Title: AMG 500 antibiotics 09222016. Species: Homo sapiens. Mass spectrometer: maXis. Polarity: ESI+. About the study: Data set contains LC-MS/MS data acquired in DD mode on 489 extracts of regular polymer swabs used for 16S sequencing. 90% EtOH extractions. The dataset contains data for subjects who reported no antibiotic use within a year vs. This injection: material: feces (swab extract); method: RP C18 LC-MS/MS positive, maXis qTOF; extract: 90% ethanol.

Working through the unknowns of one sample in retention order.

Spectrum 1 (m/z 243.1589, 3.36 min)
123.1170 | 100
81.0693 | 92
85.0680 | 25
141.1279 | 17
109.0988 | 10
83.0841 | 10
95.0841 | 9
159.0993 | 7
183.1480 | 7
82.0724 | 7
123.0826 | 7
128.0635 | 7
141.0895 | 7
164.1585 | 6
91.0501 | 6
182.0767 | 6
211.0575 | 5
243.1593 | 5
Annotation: C13H23O4+; most likely C13H22O4 as [M+H]+. No structure assigned. This scan alone may not settle the call.

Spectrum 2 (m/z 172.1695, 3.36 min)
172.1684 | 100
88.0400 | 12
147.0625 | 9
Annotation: Composition C10H22NO+; not identified further. This scan alone may not settle the call.

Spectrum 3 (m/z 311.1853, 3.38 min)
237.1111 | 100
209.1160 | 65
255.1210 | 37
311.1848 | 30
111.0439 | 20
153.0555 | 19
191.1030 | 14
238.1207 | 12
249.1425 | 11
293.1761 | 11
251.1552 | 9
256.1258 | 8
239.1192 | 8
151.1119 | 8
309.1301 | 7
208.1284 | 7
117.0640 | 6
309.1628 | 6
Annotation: Fragments: 255.1210 C13H19O5+, 237.1111 C13H17O4+, 209.1160 C12H17O3+, 111.0439 C6H7O2+. C17H27O5+; most likely C17H26O5 as [M+H]+. No structure assigned.

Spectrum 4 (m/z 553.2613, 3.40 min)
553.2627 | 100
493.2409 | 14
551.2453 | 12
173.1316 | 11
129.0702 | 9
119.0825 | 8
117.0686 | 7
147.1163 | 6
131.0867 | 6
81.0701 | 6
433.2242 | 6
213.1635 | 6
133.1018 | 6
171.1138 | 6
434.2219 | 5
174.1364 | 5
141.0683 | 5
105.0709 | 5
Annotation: Losses from the precursor: C2H4O2 to 493.2409. Peaks explained: 173.1316 C13H17+, 147.1163 C11H15+, 129.0702 C10H9+. Best ion formula, uncertain: C26H42NaO11+.

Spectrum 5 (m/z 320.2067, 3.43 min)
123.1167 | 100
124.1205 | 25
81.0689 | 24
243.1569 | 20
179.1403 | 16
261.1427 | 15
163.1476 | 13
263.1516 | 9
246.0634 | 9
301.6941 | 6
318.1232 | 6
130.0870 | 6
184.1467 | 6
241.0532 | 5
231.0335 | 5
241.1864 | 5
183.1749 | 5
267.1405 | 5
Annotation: Best ion formula, uncertain: C15H30NO6+. This scan alone may not settle the call.

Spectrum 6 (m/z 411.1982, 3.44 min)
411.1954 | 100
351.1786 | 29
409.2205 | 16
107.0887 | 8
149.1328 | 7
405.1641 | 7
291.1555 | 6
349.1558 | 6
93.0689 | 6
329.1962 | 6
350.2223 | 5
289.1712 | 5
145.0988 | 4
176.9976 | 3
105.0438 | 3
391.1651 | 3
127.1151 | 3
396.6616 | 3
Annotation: Losses from the precursor: C2H4O2 to 351.1786. Fragments with one fitting formula: 149.1328 C11H17+. No formula scored well. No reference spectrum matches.

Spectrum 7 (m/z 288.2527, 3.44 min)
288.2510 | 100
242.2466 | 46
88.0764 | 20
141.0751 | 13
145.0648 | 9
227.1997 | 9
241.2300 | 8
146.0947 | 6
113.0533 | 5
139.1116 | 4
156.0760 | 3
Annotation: Losses from the precursor: CH2O2 to 242.2466. Fragments: 242.2466 C15H32NO+, 227.1997 C14H27O2+, 88.0764 C4H10NO+. C16H34NO3+; most likely C16H33NO3 as [M+H]+. No structure assigned.
Ranked candidates for C16H33NO3 [M+H]+: 2-amino-3-tridecoxypropanoic acid, CCCCCCCCCCCCCOCC(N)C(=O)O: 13%; Lauryl diethanolamide, CCCCCCCCCCCC(=O)N(CCO)CCO: 6%; 2-(dodecylamino)-4-hydroxybutanoic acid, CCCCCCCCCCCCNC(CCO)C(=O)O: 5%; other: 76%

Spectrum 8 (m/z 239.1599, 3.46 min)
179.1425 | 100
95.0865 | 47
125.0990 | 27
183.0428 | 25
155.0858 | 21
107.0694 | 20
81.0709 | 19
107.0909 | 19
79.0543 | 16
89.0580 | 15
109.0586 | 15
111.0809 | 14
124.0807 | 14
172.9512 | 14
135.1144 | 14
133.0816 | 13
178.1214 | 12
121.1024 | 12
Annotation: Fragments with one fitting formula: 107.0694 C4H11O3+. No formula scored well. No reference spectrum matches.

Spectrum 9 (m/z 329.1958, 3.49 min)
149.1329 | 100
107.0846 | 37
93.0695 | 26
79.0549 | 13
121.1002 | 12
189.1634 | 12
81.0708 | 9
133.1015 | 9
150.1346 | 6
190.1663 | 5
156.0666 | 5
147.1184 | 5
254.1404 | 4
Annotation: Losses from the precursor: C6H12O6 to 149.1329. Main product ions: 149.1329 C11H17+, 107.0846 C8H11+. C17H29O6+; most likely C17H28O6 as [M+H]+. No structure assigned. Likely class: Carboxylic acids and derivatives.

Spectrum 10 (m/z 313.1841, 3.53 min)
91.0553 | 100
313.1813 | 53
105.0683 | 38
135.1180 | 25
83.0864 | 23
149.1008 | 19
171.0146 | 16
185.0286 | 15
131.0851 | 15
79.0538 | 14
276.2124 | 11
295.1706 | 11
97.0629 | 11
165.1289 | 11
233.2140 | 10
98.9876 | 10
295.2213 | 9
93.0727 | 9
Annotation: Fragments with one fitting formula: 83.0864 C6H11+, 79.0538 C6H7+. No formula scored well. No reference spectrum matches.

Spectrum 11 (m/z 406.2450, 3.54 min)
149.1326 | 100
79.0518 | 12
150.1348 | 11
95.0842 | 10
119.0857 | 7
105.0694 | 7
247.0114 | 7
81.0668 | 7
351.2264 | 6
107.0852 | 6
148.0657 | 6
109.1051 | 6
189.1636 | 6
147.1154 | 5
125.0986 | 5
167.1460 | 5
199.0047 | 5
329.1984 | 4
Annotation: Best ion formula, uncertain: C19H36NO8+. This scan alone may not settle the call.

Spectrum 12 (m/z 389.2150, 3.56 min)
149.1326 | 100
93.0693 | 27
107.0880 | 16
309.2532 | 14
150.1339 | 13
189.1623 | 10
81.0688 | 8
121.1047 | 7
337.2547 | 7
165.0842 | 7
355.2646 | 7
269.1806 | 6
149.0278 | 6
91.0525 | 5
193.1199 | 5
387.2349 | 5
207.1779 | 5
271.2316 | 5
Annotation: Fragments with one fitting formula: 149.1326 C11H17+, 93.0693 C7H9+. No formula scored well. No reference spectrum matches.

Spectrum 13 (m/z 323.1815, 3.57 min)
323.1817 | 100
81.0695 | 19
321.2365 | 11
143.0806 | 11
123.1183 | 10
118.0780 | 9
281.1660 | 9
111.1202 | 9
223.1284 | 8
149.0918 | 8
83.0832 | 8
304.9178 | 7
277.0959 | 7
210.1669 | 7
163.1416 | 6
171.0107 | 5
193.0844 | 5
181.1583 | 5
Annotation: Fragments with one fitting formula: 149.0918 C5H13N2O3+, 143.0806 C6H11N2O2+, 81.0695 C6H9+. No formula scored well. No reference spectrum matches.

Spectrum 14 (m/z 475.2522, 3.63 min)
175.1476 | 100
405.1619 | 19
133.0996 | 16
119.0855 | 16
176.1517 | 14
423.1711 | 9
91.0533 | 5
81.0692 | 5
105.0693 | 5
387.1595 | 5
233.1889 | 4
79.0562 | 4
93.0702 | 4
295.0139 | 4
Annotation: Best ion formula, uncertain: C23H39O10+. This ion alone may not settle the call.

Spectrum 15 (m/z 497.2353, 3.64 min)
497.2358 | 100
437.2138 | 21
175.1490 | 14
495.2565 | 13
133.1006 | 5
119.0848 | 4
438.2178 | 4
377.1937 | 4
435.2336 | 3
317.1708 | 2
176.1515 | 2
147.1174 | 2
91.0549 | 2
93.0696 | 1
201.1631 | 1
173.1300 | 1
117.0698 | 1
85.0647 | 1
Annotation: Losses from the precursor: C2H4O2 to 437.2138. Fragments: 175.1490 C13H19+, 133.1006 C10H13+. Best ion formula, uncertain: C23H38NaO10+.

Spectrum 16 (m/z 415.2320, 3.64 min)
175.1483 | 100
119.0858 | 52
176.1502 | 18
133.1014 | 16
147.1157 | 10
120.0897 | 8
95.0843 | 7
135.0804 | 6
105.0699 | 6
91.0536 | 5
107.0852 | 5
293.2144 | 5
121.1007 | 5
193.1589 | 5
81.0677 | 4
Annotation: Peaks explained: 175.1483 C13H19+, 119.0858 C9H11+. C21H35O8+; most likely C21H34O8 as [M+H]+. No structure assigned.
Ranked candidates for C21H34O8 [M+H]+: CC(=O)OC(C)C=CC1=C(C)CC(OC2OC(CO)C(O)C(O)C2O)CC1(C)C (in silico): 11%; other: 89%

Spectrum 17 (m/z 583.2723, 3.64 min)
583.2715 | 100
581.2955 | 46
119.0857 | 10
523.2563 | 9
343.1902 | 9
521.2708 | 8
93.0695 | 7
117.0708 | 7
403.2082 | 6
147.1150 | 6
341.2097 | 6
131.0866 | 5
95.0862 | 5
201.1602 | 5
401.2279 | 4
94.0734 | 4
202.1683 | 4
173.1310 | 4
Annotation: Losses from the precursor: C6H12O6 to 403.2082. Best ion formula, uncertain: C27H44NaO12+. This scan alone may not settle the call.

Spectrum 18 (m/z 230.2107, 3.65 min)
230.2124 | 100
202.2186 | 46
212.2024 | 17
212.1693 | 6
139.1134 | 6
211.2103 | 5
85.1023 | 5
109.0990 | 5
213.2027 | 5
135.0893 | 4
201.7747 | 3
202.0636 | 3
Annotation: Composition C13H28NO2+; not identified further. This scan alone may not settle the call.

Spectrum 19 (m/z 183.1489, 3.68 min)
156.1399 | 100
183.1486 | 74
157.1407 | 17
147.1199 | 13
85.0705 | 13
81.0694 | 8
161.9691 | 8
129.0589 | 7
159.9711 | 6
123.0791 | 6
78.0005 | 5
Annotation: Composition C10H19N2O+; not identified further. This scan alone may not settle the call. Some main peaks are unassigned, so the spectrum may be mixed.

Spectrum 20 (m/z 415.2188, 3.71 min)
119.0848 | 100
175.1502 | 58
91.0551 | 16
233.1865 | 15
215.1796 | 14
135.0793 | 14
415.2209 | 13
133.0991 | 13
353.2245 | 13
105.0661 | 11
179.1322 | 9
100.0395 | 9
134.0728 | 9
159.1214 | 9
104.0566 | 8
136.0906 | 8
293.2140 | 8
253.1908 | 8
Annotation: Fragments with one fitting formula: 119.0848 C9H11+, 100.0395 C4H6NO2+, 91.0551 C7H7+. No formula scored well. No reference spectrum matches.

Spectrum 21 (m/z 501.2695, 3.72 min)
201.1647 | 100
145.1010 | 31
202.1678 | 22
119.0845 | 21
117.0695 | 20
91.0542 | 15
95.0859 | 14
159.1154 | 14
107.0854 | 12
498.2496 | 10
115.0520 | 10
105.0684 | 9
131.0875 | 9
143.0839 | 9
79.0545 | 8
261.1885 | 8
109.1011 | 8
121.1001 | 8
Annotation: Main product ions: 201.1647 C15H21+, 145.1010 C11H13+, 119.0845 C9H11+, 117.0695 C9H9+, 95.0859 C7H11+, 91.0542 C7H7+. C25H41O10+; most likely C25H40O10 as [M+H]+. No structure assigned.

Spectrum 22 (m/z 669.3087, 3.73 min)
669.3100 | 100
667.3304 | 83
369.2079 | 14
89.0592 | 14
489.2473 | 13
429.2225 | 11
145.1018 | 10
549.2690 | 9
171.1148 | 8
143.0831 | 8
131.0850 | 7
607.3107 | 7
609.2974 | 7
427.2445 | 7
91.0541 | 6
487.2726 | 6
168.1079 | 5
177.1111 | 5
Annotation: Losses from the precursor: C6H12O6 to 489.2473. Best ion formula, uncertain: C31H50NaO14+. This scan alone may not settle the call.

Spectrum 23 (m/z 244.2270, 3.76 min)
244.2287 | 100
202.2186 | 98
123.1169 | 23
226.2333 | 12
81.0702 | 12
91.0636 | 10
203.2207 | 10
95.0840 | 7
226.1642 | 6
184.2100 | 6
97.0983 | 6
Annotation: Best ion formula, uncertain: C14H30NO2+. This scan alone may not settle the call.

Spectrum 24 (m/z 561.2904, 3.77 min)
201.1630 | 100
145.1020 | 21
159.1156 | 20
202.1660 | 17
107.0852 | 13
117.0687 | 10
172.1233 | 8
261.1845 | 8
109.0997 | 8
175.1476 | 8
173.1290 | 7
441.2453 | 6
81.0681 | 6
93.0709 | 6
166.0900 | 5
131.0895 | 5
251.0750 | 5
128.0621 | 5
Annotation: Fragments with one fitting formula: 145.1020 C11H13+, 107.0852 C8H11+, 93.0709 C7H9+. No formula scored well. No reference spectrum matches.

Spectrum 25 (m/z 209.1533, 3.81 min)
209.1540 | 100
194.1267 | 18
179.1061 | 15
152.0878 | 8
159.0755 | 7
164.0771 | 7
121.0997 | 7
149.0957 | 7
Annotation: Peaks explained: 179.1061 C11H15O2+, 149.0957 C10H13O+. Best ion formula, uncertain: C13H21O2+.
